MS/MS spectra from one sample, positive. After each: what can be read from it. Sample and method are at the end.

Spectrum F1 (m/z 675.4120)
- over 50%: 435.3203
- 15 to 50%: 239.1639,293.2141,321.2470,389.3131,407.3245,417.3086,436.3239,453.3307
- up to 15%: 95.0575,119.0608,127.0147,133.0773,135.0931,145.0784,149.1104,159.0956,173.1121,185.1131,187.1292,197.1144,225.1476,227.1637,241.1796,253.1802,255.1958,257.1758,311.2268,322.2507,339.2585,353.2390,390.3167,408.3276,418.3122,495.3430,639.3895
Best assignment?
Small ions: 119.0608 C7H7N2+. Formula: undetermined. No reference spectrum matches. Observed at 5.3 min.

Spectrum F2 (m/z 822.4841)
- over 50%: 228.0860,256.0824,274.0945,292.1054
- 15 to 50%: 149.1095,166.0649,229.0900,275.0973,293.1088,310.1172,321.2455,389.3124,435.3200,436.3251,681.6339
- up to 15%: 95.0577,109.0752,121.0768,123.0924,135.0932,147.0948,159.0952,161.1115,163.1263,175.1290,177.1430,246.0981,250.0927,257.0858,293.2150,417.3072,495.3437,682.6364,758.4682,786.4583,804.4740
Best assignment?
Precursor loses H2O to 804.4740. Small ions: 123.0924 C7H11N2+, 109.0752 C6H9N2+. Formula: undetermined. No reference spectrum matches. Observed at 5.8 min.

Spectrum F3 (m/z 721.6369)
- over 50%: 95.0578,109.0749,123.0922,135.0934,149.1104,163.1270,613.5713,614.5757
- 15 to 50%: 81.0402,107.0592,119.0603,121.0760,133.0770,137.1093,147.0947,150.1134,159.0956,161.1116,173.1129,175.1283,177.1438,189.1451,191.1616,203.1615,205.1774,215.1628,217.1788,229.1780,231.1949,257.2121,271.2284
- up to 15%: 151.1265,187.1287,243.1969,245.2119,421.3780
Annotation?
Small ions: 123.0922 C7H11N2+, 121.0760 C7H9N2+, 119.0603 C7H7N2+. Formula: undetermined. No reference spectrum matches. Observed at 5.1 min.

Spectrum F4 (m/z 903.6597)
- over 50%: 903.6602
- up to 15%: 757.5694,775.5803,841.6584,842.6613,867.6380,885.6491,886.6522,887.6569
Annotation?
Precursor loses H2O to 885.6491, 2 H2O to 867.6380. Formula: undetermined. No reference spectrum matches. Observed at 5.5 min.

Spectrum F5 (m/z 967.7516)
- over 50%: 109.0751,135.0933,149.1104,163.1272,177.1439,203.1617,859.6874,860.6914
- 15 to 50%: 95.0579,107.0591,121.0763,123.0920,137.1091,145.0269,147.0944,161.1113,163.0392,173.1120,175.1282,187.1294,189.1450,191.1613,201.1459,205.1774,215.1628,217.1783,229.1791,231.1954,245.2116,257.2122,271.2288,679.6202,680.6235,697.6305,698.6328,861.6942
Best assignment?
Small ions: 123.0920 C7H11N2+, 121.0763 C7H9N2+. Formula: undetermined. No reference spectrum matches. Observed at 5.4 min.

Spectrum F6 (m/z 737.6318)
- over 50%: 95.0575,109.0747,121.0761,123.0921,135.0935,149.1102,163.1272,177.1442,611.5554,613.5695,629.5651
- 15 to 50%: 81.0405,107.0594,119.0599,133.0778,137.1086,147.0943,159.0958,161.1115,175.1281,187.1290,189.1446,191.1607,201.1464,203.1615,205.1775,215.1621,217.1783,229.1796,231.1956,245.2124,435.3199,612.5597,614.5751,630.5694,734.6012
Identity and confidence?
Small ions: 123.0921 C7H11N2+, 121.0761 C7H9N2+, 119.0599 C7H7N2+. Formula: undetermined. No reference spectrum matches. Observed at 5.3 min.

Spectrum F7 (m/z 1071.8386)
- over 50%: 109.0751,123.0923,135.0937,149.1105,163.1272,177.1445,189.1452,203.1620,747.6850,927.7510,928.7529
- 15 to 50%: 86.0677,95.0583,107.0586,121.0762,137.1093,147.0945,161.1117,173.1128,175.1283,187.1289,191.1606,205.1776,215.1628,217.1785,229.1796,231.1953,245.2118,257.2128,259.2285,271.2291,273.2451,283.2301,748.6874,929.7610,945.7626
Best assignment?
Small ions: 123.0923 C7H11N2+, 121.0762 C7H9N2+. Formula: undetermined. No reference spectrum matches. Observed at 5.0 min.

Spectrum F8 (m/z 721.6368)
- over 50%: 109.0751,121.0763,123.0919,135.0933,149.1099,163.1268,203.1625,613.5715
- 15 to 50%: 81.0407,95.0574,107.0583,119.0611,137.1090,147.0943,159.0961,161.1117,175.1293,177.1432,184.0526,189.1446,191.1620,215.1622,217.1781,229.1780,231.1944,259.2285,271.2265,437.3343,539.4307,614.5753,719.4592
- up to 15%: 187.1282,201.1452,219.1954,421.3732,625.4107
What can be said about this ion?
Small ions: 123.0919 C7H11N2+, 121.0763 C7H9N2+, 109.0751 C6H9N2+. Formula: undetermined. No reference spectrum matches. Observed at 5.8 min.

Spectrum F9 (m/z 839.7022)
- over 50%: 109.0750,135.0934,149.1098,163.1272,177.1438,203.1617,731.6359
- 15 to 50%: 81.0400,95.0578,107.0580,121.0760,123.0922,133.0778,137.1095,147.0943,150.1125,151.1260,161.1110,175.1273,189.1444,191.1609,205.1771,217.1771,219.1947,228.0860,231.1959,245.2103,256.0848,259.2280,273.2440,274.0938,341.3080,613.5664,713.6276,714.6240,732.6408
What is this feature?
Small ions: 123.0922 C7H11N2+, 121.0760 C7H9N2+. Formula: undetermined. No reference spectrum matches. Observed at 5.2 min.

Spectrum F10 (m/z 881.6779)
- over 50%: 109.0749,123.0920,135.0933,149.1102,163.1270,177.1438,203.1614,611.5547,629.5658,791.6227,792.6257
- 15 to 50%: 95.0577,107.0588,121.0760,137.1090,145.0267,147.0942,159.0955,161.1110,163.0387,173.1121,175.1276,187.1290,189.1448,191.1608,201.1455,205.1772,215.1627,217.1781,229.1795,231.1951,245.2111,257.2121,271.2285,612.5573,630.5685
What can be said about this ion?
Small ions: 123.0920 C7H11N2+, 121.0760 C7H9N2+. Formula: undetermined. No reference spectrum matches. Observed at 5.5 min.

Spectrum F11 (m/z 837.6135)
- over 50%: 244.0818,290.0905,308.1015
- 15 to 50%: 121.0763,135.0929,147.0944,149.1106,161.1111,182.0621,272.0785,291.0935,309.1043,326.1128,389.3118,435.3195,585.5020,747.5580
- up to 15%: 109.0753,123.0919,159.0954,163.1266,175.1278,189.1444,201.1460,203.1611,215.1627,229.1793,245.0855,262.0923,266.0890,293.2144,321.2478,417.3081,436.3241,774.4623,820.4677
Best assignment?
Small ions: 123.0919 C7H11N2+, 121.0763 C7H9N2+, 109.0753 C6H9N2+. Formula: undetermined. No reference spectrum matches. Observed at 5.3 min.

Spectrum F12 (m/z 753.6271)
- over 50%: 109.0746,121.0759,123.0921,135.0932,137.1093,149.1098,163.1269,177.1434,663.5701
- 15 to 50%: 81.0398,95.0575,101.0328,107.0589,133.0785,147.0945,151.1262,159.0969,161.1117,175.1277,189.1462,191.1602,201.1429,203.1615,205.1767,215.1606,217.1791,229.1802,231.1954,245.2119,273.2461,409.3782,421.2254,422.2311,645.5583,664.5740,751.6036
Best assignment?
Small ions: 123.0921 C7H11N2+, 121.0759 C7H9N2+. Formula: undetermined. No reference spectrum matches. Observed at 5.2 min.

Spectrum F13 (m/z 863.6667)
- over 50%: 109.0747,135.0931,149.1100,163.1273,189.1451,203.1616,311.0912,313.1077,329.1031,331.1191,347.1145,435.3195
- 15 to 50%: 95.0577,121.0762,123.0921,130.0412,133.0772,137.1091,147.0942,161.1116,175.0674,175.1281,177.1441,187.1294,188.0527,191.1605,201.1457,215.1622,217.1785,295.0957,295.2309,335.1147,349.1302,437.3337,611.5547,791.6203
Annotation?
Small ions: 123.0921 C7H11N2+, 121.0762 C7H9N2+. Formula: undetermined. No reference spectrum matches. Observed at 5.5 min.

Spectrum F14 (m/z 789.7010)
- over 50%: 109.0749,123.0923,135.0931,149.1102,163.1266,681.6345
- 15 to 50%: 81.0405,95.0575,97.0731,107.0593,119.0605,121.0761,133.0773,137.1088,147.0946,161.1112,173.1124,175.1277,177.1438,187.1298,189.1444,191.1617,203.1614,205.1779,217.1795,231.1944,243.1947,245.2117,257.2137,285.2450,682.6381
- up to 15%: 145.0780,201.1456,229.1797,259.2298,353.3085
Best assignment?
Small ions: 123.0923 C7H11N2+, 121.0761 C7H9N2+, 119.0605 C7H7N2+. Formula: undetermined. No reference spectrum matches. Observed at 5.6 min.

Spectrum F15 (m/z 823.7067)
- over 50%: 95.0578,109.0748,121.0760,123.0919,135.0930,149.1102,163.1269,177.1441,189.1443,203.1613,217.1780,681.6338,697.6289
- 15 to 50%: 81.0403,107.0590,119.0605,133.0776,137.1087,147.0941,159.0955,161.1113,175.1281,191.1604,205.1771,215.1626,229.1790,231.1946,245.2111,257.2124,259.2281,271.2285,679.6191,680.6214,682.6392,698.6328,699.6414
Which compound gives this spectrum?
Small ions: 123.0919 C7H11N2+, 121.0760 C7H9N2+, 119.0605 C7H7N2+. Formula: undetermined. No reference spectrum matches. Observed at 5.2 min.

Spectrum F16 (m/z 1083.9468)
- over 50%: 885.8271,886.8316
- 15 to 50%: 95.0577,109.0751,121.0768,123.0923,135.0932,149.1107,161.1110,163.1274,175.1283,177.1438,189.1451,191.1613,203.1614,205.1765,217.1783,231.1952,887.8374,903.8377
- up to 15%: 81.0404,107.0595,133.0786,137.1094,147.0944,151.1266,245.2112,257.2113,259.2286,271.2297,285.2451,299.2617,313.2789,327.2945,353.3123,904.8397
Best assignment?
Small ions: 123.0923 C7H11N2+, 109.0751 C6H9N2+. Formula: undetermined. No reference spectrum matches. Observed at 5.0 min.

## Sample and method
Organism: Gymnopilus sapineus
Mass spectrometer: impact HD
This injection: material: mushroom fruiting body tissue; setting: wild collected, mushroom festival, rural; extract: methanol
Title: Mount Pisgah Mushrooms 2019 Samples
Keywords: Mushrooms, Mount Pisgah
